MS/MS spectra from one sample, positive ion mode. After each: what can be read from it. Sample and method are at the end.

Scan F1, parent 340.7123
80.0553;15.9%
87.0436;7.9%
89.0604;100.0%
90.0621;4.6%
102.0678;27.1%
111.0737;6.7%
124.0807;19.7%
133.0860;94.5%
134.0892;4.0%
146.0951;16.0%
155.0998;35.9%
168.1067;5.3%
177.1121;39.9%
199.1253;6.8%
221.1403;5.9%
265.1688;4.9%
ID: Fragments with one fitting formula: 89.0604 C4H9O2+, 87.0436 C4H7O2+. No confident formula. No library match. tR 185 s.

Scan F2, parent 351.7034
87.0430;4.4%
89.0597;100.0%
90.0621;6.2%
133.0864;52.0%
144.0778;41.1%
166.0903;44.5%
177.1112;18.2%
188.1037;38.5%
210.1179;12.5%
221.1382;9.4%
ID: Fragments with one fitting formula: 89.0597 C4H9O2+. No confident formula. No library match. tR 185 s.

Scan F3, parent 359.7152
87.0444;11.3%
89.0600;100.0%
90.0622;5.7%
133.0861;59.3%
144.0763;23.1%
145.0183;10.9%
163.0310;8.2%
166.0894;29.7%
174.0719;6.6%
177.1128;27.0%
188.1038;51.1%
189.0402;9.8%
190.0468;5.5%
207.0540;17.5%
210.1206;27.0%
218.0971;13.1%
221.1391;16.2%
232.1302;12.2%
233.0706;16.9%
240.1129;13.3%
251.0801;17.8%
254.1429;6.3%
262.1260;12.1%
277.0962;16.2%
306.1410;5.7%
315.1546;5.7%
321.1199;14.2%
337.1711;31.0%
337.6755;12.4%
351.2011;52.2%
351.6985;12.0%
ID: Fragments with one fitting formula: 144.0763 C5H10N3O2+, 89.0600 C4H9O2+, 87.0444 C4H7O2+. No confident formula. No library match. tR 186 s.

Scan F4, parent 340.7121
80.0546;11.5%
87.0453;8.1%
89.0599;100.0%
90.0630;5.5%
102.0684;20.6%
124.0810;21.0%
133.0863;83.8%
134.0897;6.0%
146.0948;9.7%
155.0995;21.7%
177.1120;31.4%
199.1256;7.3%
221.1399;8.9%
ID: Fragments with one fitting formula: 89.0599 C4H9O2+. No confident formula. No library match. tR 186 s.

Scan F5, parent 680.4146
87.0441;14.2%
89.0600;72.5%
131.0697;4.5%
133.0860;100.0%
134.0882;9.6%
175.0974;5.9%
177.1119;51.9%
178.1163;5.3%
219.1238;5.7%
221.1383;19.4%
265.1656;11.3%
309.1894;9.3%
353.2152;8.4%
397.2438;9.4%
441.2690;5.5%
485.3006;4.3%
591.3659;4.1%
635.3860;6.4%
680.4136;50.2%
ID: Tentatively HO-PEG15-OH, OCCOCCOCCOCCOCCOCCOCCOCCOCCOCCOCCOCCOCCOCCOCCO (C30H62O16, [M+H]+). What was isolated is the M+1 isotope of that ion. tR 186 s.

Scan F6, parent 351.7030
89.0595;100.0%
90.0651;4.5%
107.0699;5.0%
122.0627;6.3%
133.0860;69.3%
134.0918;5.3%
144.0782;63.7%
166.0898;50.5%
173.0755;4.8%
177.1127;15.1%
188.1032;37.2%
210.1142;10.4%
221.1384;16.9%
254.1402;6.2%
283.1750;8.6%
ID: Fragments with one fitting formula: 107.0699 C4H11O3+, 89.0595 C4H9O2+. No confident formula. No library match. tR 187 s.

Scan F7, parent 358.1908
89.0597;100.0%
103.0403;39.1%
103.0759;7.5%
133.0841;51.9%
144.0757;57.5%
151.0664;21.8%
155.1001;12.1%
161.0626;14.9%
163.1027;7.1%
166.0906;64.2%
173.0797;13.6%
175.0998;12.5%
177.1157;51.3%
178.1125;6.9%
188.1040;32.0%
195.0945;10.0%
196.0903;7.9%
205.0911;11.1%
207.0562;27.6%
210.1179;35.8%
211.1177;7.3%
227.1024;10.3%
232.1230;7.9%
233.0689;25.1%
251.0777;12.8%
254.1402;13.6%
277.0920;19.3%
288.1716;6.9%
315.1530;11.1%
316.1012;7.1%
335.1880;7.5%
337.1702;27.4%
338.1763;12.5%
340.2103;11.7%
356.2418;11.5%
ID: Fragments with one fitting formula: 144.0757 C5H10N3O2+, 103.0759 C5H11O2+, 89.0597 C4H9O2+. No confident formula. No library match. tR 188 s.

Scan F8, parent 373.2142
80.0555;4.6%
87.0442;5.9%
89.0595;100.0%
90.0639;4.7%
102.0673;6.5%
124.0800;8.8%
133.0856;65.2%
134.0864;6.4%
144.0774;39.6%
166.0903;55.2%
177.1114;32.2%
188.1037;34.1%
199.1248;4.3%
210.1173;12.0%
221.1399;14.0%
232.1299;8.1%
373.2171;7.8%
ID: Reads as magnesium adduct ion (MgC11H33N4O8+). tR 189 s.

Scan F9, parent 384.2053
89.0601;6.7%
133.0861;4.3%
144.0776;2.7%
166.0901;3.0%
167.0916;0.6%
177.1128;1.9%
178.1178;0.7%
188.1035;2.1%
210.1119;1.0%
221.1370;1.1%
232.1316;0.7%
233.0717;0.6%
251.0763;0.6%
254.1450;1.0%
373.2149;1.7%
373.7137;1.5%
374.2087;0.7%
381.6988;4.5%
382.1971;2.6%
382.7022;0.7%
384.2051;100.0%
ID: Fragments with one fitting formula: 89.0601 C4H9O2+. No confident formula. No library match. tR 190 s.

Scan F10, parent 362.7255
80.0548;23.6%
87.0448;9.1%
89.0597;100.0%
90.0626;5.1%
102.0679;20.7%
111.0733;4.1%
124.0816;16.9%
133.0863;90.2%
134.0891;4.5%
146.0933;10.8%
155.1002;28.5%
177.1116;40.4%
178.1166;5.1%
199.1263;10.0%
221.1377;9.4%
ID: Fragments with one fitting formula: 89.0597 C4H9O2+, 87.0448 C4H7O2+. No confident formula. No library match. tR 190 s.

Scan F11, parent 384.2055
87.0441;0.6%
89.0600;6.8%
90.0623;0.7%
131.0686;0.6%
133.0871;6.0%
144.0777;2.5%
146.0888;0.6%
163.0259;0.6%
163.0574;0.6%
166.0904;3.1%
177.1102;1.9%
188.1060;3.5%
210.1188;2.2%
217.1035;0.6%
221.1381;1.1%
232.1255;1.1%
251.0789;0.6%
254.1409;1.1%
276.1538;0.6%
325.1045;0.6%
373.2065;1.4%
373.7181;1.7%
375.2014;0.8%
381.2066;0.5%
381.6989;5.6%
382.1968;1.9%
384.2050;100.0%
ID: Fragments with one fitting formula: 89.0600 C4H9O2+, 87.0441 C4H7O2+. No confident formula. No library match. tR 190 s.

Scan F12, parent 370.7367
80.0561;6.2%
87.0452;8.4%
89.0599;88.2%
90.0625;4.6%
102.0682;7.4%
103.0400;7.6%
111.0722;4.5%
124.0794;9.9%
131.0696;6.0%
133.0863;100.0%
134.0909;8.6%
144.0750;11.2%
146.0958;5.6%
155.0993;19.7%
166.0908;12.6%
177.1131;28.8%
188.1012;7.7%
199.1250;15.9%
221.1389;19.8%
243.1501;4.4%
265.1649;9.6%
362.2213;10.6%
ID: Fragments with one fitting formula: 146.0958 C10H12N+, 89.0599 C4H9O2+. No confident formula. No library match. tR 191 s.

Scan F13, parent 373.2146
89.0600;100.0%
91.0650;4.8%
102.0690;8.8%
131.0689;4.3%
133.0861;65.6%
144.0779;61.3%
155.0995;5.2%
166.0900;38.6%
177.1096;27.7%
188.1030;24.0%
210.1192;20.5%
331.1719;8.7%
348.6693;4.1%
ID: Reads as magnesium adduct ion (MgC11H33N4O8+). tR 191 s.

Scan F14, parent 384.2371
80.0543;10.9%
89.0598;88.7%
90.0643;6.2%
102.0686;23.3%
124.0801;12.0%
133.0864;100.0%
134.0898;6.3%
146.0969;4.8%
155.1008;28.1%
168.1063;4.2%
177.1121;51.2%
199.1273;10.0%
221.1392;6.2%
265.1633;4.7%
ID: Best ion formula, uncertain: C20H34NO6+. Another ion of the same compound would help confirm this. tR 192 s.
Annotated peaks: 89.0598: C4H9O2+; 221.1392: C10H21O5+ loss of C10H13NO; 265.1633: C12H25O6+ loss of C8H9N

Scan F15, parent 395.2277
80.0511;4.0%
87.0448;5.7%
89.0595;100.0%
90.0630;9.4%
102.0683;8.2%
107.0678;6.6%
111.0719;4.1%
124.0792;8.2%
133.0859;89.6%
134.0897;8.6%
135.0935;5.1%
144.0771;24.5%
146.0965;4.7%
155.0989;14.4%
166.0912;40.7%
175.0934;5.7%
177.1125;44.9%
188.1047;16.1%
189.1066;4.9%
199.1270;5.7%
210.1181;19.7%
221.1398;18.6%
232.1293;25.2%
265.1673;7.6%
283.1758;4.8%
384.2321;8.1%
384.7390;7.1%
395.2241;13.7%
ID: Fragments with one fitting formula: 89.0595 C4H9O2+, 87.0448 C4H7O2+. No confident formula. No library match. tR 192 s.

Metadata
Species: Homo sapiens
Mass spectrometer: maXis impact HD
Method: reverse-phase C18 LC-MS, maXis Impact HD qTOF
Material: stool (fecal swab)
Extract: 90% ethanol-water
Study: American Gut Phase 1 - Metabolomics
